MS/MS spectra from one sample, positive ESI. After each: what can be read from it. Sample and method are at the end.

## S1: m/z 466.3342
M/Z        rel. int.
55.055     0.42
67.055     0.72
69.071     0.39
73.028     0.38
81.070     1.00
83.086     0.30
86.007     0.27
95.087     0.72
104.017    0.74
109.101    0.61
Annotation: Formula candidates: C27H48NO3S+ (85% of fragment height). The first would be C27H47NO3S as [M+H]+. Assuming C27H48NO3S+: assigned ions: 109.101 C8H13+, 104.017 C3H6NOS+, 86.007 C3H4NS+, 83.086 C6H11+, 81.070 C6H9+, 73.028 C3H5O2+, 69.071 C5H9+, 67.055 C5H7+, 55.055 C4H7+. tR 3.9 min.

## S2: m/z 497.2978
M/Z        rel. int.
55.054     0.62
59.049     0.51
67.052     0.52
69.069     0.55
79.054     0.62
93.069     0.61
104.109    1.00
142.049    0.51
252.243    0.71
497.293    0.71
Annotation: Low-mass fragments fit 69.069 C5H9+, 59.049 C3H7O+, 55.054 C4H7+. tR 4.1 min.

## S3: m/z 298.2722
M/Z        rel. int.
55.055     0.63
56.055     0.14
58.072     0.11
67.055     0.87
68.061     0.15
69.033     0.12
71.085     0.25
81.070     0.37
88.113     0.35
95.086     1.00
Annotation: Likely formula C18H35NO2 ([M+H]+, ion C18H36NO2+). Confidence 0.72. tR 4.2 min.
Assigned peaks: 55.055: C4H7+; 67.055: C5H7+; 69.033: C4H5O+; 71.085: C5H11+; 81.070: C6H9+; 88.113: C5H14N+; 95.086: C7H11+

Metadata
Study organism: Marine sponges, algae and tunicates
Study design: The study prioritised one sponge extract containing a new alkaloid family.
Material: marine sponge n-BuOH extract
Method: UPLC-QTOF MS/MS, Agilent 6545
Extract: n-BuOH partition of EtOH extract
Study: Marine Specimens Lab
Repository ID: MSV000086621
